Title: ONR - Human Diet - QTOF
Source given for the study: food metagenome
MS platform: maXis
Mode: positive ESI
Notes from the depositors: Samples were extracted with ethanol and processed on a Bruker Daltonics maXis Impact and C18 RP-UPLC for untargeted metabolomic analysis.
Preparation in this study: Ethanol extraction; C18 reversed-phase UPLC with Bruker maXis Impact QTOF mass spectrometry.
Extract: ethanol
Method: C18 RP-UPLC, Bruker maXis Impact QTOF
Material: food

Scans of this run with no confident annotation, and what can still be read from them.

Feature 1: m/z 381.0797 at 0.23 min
[116.0475, 2]
[201.0195, 3]
[203.0533, 77] C6H12NaO6+
[204.0558, 6]
[205.0675, 7]
[219.0258, 4] C9H8NaO5+
[381.0790, 100] precursor
Annotation: Tentative composition C15H18NaO10+. This scan alone may not settle the call. Estimated probability 0.84.

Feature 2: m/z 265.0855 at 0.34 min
[73.0284, 5] C3H5O2+
[77.0054, 3]
[84.0446, 34] C4H6NO+
[84.0815, 4]
[90.0368, 3]
[119.0161, 100] C4H7O2S+ from *C(CSC)C(=O)O
[120.0190, 4]
[121.0115, 4]
[130.0497, 11] C5H8NO3+ from *C(=O)CCC(N)C(=O)O
[130.0863, 7] C6H12NO2+
[136.0617, 28]
[137.0457, 22]
[138.0515, 2]
[202.0543, 3]
Annotation: Likely Glutamyl-S-methylcysteine, CSCC(NC(=O)CCC(N)C(=O)O)C(=O)O (C9H16N2O5S, [M+H]+). Estimated probability 0.70.
Possible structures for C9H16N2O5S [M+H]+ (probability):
Glutamyl-S-methylcysteine, CSCC(NC(=O)CCC(N)C(=O)O)C(=O)O, p=70%
not listed, p=30%

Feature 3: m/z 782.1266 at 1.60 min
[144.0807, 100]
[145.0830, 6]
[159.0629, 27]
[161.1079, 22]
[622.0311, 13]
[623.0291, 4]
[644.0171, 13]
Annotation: Fragments with one fitting formula: 161.1079 C10H13N2+, 144.0807 C10H10N+. Formula: undetermined. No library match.

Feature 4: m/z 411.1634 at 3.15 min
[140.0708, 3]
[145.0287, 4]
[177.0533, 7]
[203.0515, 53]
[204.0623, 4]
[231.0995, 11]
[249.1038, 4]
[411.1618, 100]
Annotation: Composition C18H28NaO9+; not identified further. This scan alone may not settle the call.

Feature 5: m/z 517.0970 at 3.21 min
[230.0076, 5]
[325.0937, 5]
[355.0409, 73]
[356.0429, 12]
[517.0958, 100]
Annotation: Composition C22H22NaO13+; not identified further. This scan alone may not settle the call.

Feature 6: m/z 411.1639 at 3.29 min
[203.0537, 39] C6H12NaO6+
[231.1026, 8]
[409.1823, 22]
[411.1631, 100] precursor
Annotation: Likely formula C18H28O9 ([M+Na]+, ion C18H28NaO9+). This scan alone may not settle the call. Estimated probability 0.91.
Possible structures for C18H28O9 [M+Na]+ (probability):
beta-Glucopyranosyl-11-hydroxyjasmonic acid, CC(C=CCC1C(=O)CCC1CC(=O)O)OC1OC(CO)C(O)C(O)C1O, p=9%
CC=CC(CC1C(=O)CCC1CC(=O)O)OC1OC(CO)C(O)C(O)C1O, p=7%
not listed, p=84%

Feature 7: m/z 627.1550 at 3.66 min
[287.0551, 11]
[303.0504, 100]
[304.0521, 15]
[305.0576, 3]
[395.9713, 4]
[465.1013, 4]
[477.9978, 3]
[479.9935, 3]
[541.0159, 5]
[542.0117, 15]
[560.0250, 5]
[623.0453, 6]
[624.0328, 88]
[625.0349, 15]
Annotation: Composition C27H31O17+; not identified further. This scan alone may not settle the call.

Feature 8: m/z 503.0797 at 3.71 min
[85.0292, 4] C4H5O2+
[129.1001, 4]
[185.0421, 22] C6H10NaO5+
[340.0191, 31] C15H9NaO8+•
[341.0278, 44] C15H10NaO8+
[342.0258, 9]
[359.0391, 4] C17H11O9+
[411.0224, 4]
[503.0773, 100] precursor
Annotation: [M+Na]+ of C21H20O13; probably Myricetin-3-O-galactoside, O=c1c(OC2OC(CO)C(O)C(O)C2O)c(-c2cc(O)c(O)c(O)c2)oc2cc(O)cc(O)c12 or a near isomer. Estimated probability 0.71.

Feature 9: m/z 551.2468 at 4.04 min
[303.0494, 20] C15H11O7+
[389.1548, 7]
[389.1937, 15] C20H30NaO6+
[390.1638, 4]
[494.2390, 4]
[548.0596, 4]
[551.2466, 100] precursor
Annotation: Tentative composition C26H40NaO11+. Estimated probability 0.76.

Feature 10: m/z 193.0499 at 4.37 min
[79.0535, 3] C6H7+
[107.0490, 19] C7H7O+ (C3H2O3 lost)
[109.0294, 4] C6H5O2+ (C4H4O2 lost)
[125.0609, 6]
[127.0428, 5]
[135.0444, 27] C8H7O2+ (C2H2O2 lost)
[147.0428, 7]
[151.0369, 9]
[153.0181, 30] C7H5O4+ (C3H4 lost)
[175.0393, 4] C10H7O3+ (H2O lost)
[193.0498, 100] precursor
Annotation: Tentatively Noreugenin, Cc1cc(=O)c2c(O)cc(O)cc2o1 or a related isomer (C10H8O4, [M+H]+). Estimated probability 0.53.
Possible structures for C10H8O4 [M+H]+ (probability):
Noreugenin, Cc1cc(=O)c2c(O)cc(O)cc2o1, p=46%
2,7-dimethylpyrano[2,3-b]pyran-4,5-dione, Cc1cc(=O)c2c(=O)cc(C)oc2o1, p=4%
not listed, p=50%

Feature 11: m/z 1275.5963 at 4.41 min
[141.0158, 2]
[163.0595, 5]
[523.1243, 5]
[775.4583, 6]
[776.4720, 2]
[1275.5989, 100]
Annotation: Tentative composition C61H95O28+. This scan alone may not settle the call.

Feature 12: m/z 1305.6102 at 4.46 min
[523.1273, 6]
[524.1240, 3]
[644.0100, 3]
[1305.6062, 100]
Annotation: Composition C60H98NaO29+; not identified further. Another ion of the same compound would help confirm this.

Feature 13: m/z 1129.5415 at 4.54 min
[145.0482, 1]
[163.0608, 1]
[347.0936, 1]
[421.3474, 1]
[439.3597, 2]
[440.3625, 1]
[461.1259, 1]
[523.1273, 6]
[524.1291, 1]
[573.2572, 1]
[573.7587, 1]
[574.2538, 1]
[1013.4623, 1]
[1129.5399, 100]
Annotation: Tentative composition C53H86NaO24+.

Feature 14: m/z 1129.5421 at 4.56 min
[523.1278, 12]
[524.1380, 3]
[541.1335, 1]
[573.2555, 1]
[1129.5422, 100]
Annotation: Composition C53H86NaO24+; not identified further. Another ion of the same compound would help confirm this.

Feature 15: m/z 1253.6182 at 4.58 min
[133.0495, 14] C5H9O4+
[141.0184, 10] C6H5O4+
[145.0497, 18] C6H9O4+
[163.0603, 42] C6H11O5+
[217.1954, 9] C16H25+
[259.0817, 9] C11H15O7+
[295.1025, 19] C11H19O9+
[321.0820, 9] C12H17O10+
[405.3521, 23] C30H45+
[423.3626, 100] C30H47O+
[424.3661, 33]
[441.3732, 31] C30H49O2+
[442.3759, 10]
[599.3941, 19]
Annotation: Tentatively CC1(C)CC(OC2OCC(O)C(O)C2OC2OC(CO)C(O)C(O)C2O)C2(C)CCC3(C)C(=CCC4C5(C)CCC(OC6OC(C(=O)O)C(O)C(O)C6OC6OC(CO)C(O)C(O)C6OC6OC(CO)C(O)C(O)C6O)C(C)(CO)C5CCC43C)C2C1 or a related isomer (C59H96O28, [M+H]+). Estimated probability 0.51.

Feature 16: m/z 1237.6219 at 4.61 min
[133.0495, 12] C5H9O4+
[141.0182, 7] C6H5O4+
[145.0494, 11] C6H9O4+
[147.0653, 12] C6H11O4+
[163.0600, 18] C6H11O5+
[217.1952, 9] C16H25+
[259.0814, 8] C11H15O7+
[295.1027, 14] C11H19O9+
[405.3517, 20] C30H45+
[423.3624, 100] C30H47O+
[424.3657, 30]
[441.3727, 35] C30H49O2+
[442.3761, 10]
[599.3943, 16]
Annotation: Tentatively CC1OC(OC2C(OC3C(OC4CCC5(C)C(CCC6(C)C5CC=C5C7CC(C)(C)CC(OC8OCC(O)C(O)C8OC8OC(CO)C(O)C(O)C8O)C7(C)CCC56C)C4(C)CO)OC(C(=O)O)C(O)C3O)OC(CO)C(O)C2O)C(O)C(O)C1O or a related isomer (C59H96O27, [M+H]+). Estimated probability 0.52.
Possible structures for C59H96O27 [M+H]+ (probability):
CC1OC(OC2C(OC3C(C(=O)O)OC(OC4CCC5(C)C(CCC6(C)C5CCC57OCC8(CCC(C)(C)CC85)C(O)CC67C)C4(C)C)C(OC4OC(CO)C(OC5OC(CO)C(O)C5O)C(O)C4O)C3O)OC(CO)C(O)C2O)C(O)C(O)C1O, p=7%
CC1OC(OC2C(OC3C(O)C(C(=O)O)OC(OC4CCC5(C)C(CCC6(C)C5CCC57OCC8(CCC(C)(C)CC85)C(O)CC67C)C4(C)C)C3OC3OC(CO)C(OC4OCC(O)C(O)C4O)C(O)C3O)OC(CO)C(O)C2O)C(O)C(O)C1O, p=6%
CC1OC(OC2C(OC3C(OC4CCC5(C)C(CCC6(C)C5CC=C5C7CC(C)(C)CC(OC8OCC(O)C(O)C8OC8OC(CO)C(O)C(O)C8O)C7(C)CCC56C)C4(C)CO)OC(C(=O)O)C(O)C3O)OC(CO)C(O)C2O)C(O)C(O)C1O, p=4%
not listed, p=83%

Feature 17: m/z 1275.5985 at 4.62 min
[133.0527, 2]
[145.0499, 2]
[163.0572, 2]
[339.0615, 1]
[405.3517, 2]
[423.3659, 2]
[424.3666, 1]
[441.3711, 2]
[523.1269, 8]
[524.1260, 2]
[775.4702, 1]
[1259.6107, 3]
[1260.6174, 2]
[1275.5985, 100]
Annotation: Tentative composition C59H96NaO28+.

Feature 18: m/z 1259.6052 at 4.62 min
[133.0501, 4] C5H9O4+
[145.0490, 3] C6H9O4+
[163.0604, 7] C6H11O5+
[217.1955, 3] C16H25+
[259.0824, 2] C11H15O7+
[295.1032, 3] C11H19O9+
[405.3539, 3]
[423.3618, 13] C30H47O+
[424.3644, 8]
[425.3708, 3]
[441.3735, 6] C30H49O2+
[442.3723, 3]
[507.1345, 5]
[1259.6038, 100] precursor
Annotation: Likely formula C59H96O27 ([M+Na]+, ion C59H96NaO27+). This scan alone may not settle the call. Estimated probability 0.73.
Possible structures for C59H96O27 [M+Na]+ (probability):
Leonloside D, CC1OC(OC2C(CO)OC(OCC3OC(OC(=O)C45CCC(C)(C)CC4C4=CCC6C7(C)CCC(OC8OCC(OC9OC(CO)C(O)C(O)C9O)C(O)C8O)C(C)(CO)C7CCC6(C)C4(C)CC5)C(O)C(O)C3O)C(O)C2O)C(O)C(O)C1O, p=18%
Macranthoidin A, CC1OC(OC2C(OC3CCC4(C)C(CCC5(C)C4CC=C4C6CC(C)(C)CCC6(C(=O)OC6OC(COC7OC(CO)C(O)C(O)C7O)C(O)C(O)C6O)CCC45C)C3(C)CO)OCC(O)C2O)C(O)C(OC2OC(CO)C(O)C(O)C2O)C1O, p=10%
CC1OC(OC2C(OC3C(OC4CCC5(C)C(CCC6(C)C5CC=C5C7CC(C)(C)CC(OC8OCC(O)C(O)C8OC8OC(CO)C(O)C(O)C8O)C7(C)CCC56C)C4(C)CO)OC(C(=O)O)C(O)C3O)OC(CO)C(O)C2O)C(O)C(O)C1O, p=6%
CC1OC(OC2C(OC3C(OC4CC(C)(CO)C5CCC6(C)C(CC=C7C8CC(C)(C)CC(OC9OCC(O)C(O)C9OC9OC(CO)C(O)C(O)C9O)C8(C)CCC76C)C5(C)C4)OC(C(=O)O)C(O)C3O)OC(CO)C(O)C2O)C(O)C(O)C1O, p=5%
Cauloside G, CC1OC(OC2C(CO)OC(OCC3OC(OC(=O)C45CCC(C)(C)CC4C4=CCC6C7(C)CCC(OC8OCC(O)C(O)C8OC8OC(CO)C(O)C(O)C8O)C(C)(CO)C7CCC6(C)C4(C)CC5)C(O)C(O)C3O)C(O)C2O)C(O)C(O)C1O, p=3%
not listed, p=58%

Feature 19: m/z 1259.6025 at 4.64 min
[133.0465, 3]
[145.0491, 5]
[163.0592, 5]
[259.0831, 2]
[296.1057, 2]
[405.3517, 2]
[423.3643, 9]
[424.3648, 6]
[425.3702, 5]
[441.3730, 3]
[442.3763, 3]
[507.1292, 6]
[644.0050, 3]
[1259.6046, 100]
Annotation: Tentative composition C59H96NaO27+. This scan alone may not settle the call.

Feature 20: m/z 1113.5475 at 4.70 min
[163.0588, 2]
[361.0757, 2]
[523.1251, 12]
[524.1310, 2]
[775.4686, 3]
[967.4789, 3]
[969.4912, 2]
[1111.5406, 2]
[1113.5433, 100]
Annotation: Composition C53H86NaO23+; not identified further. Another ion of the same compound would help confirm this.

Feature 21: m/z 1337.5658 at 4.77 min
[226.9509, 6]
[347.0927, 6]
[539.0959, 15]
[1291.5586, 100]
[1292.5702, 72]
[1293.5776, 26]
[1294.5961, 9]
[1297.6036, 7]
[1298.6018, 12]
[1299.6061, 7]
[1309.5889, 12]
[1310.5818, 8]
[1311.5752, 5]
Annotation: Mass differences fit CO2 to 1293.5776, CH2O2 to 1291.5586. Formula: undetermined. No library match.

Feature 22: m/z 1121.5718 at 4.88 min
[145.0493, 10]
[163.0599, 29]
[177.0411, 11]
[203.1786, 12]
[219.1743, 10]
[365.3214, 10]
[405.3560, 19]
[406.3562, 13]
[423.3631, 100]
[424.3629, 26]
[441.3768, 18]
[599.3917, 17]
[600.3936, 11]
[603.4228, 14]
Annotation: Tentatively Camellioside D, CC1(C)CCC2(CO)C(O)CC3(C)C(=CCC4C5(C)CCC(OC6OC(C(=O)O)C(O)C(OC7OC(CO)C(O)C(O)C7OC7OC(CO)C(O)C(O)C7O)C6OC6OC(CO)C(O)C(O)C6O)C(C)(C)C5CCC43C)C2C1 or a related isomer (C54H88O24, [M+H]+).

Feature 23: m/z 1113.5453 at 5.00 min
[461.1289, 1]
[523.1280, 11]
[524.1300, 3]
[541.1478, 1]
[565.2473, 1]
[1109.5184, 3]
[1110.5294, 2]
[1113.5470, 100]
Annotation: Tentative composition C53H86NaO23+.

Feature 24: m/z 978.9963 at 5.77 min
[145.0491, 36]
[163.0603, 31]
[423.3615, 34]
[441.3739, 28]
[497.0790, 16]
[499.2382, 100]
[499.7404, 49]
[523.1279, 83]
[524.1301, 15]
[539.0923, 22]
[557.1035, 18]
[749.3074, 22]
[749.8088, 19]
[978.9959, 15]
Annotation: Fragments with one fitting formula: 163.0603 C6H11O5+. Possible markers: 163.0603 (hexose oxonium). Formula: undetermined. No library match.

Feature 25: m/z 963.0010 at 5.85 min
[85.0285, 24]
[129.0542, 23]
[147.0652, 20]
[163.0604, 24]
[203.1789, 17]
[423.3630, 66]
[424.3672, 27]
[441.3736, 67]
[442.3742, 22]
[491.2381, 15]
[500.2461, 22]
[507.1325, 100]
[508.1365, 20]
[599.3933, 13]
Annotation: Fragments with one fitting formula: 163.0604 C6H11O5+, 147.0652 C6H11O4+, 85.0285 C4H5O2+. Possible markers: 163.0604 (hexose oxonium). Formula: undetermined. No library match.

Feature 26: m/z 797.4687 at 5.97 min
[141.0176, 42] C6H5O4+
[159.0282, 13] C6H7O5+
[163.0603, 25] C6H11O5+
[189.1628, 13]
[203.1792, 29] C15H23+
[217.1946, 14] C16H25+
[221.1896, 13] C15H25O+
[247.2049, 13] C17H27O+
[405.3536, 16]
[423.3627, 100] C30H47O+
[424.3669, 34]
[441.3736, 70] C30H49O2+
[442.3758, 28]
[599.3928, 11]
Annotation: Tentatively Soyasaponin III, CC1(C)CC(O)C2(C)CCC3(C)C(=CCC4C5(C)CCC(OC6OC(C(=O)O)C(O)C(O)C6OC6OC(CO)C(O)C(O)C6O)C(C)(CO)C5CCC43C)C2C1 or a related isomer (C42H68O14, [M+H]+). Estimated probability 0.69.
Possible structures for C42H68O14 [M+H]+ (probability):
Soyasaponin III, CC1(C)CC(O)C2(C)CCC3(C)C(=CCC4C5(C)CCC(OC6OC(C(=O)O)C(O)C(O)C6OC6OC(CO)C(O)C(O)C6O)C(C)(CO)C5CCC43C)C2C1, p=69%
CC1(C)CC2C3=CCC4C5(C)CCC(OC6OC(C(=O)O)C(O)C(O)C6OC6OC(CO)C(O)C(O)C6O)C(C)(CO)C5CCC4(C)C3(C)CCC2(C)CC1O, p=7%
not listed, p=24%

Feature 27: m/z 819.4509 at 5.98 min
[269.0648, 2] C12H13O7+
[299.0773, 1] C13H15O8+
[343.0690, 3]
[361.0743, 15] C12H18NaO11+
[362.0780, 3]
[644.0138, 1]
[819.4508, 100] precursor
Annotation: Tentatively Soyasaponin III, CC1(C)CC(O)C2(C)CCC3(C)C(=CCC4C5(C)CCC(OC6OC(C(=O)O)C(O)C(O)C6OC6OC(CO)C(O)C(O)C6O)C(C)(CO)C5CCC43C)C2C1 or a related isomer (C42H68O14, [M+Na]+). Estimated probability 0.58.
Possible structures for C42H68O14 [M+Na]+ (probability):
Soyasaponin III, CC1(C)CC(O)C2(C)CCC3(C)C(=CCC4C5(C)CCC(OC6OC(C(=O)O)C(O)C(O)C6OC6OC(CO)C(O)C(O)C6O)C(C)(CO)C5CCC43C)C2C1, p=58%
CC1(C)CC2C3=CCC4C5(C)CCC(OC6OC(C(=O)O)C(O)C(O)C6OC6OC(CO)C(O)C(O)C6O)C(C)(CO)C5CCC4(C)C3(C)CCC2(C)CC1O, p=6%
CC1(C)CCC2(CO)C(O)CC3(C)C(=CCC4C5(C)CCC(OC6OC(C(=O)O)C(O)C(O)C6OC6OC(CO)C(O)C(O)C6O)C(C)(C)C5CCC43C)C2C1, p=6%
not listed, p=30%

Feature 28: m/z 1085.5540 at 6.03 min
[127.0389, 9] C6H7O3+
[141.0183, 8] C6H5O4+
[145.0496, 35] C6H9O4+
[163.0603, 15] C6H11O5+
[217.1953, 9] C16H25+
[405.3511, 23] C30H45+
[406.3550, 7]
[423.3624, 100] C30H47O+
[424.3651, 31]
[425.3673, 5]
[567.4048, 16]
[568.4066, 7]
[581.3844, 9]
[599.3940, 11] C36H55O7+
Annotation: [M+H]+ of C54H84O22; probably CC1=C(O)C(=O)CC(OC2CC(C)(C)CC3C4=CCC5C6(C)CCC(OC7OC(C(=O)O)C(O)C(O)C7OC7OC(CO)C(O)C(O)C7OC7OC(CO)C(O)C(O)C7O)C(C)(CO)C6CCC5(C)C4(C)CCC23C)O1 or a near isomer. Estimated probability 0.70.
Possible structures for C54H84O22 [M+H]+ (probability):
CC1=C(O)C(=O)CC(OC2CC(C)(C)CC3C4=CCC5C6(C)CCC(OC7OC(C(=O)O)C(O)C(O)C7OC7OC(CO)C(O)C(O)C7OC7OC(CO)C(O)C(O)C7O)C(C)(CO)C6CCC5(C)C4(C)CCC23C)O1, p=70%
CC1=C(O)C(=O)CC(OC23CCC(C)(C)CC2C2=CCC4C5(C)CCC(OC6OC(C(=O)O)C(O)C(O)C6OC6OC(CO)C(O)C(O)C6OC6OC(CO)C(O)C(O)C6O)C(C)(CO)C5CCC4(C)C2(C)CC3C)O1, p=7%
not listed, p=23%

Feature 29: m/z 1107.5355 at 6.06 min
[127.0386, 4] C6H7O3+
[145.0495, 9] C6H9O4+
[163.0598, 2] C6H11O5+
[405.3508, 3] C30H45+
[423.3604, 7] C28H48NaO+
[424.3654, 2]
[490.2331, 5] C28H35NaO6+•
[490.7344, 3]
[523.1274, 12]
[524.1325, 2]
[539.0925, 3]
[979.4571, 5]
[980.4616, 2]
[1107.5348, 100] precursor
Annotation: Composition C54H84NaO22+; not identified further. Estimated probability 0.94.
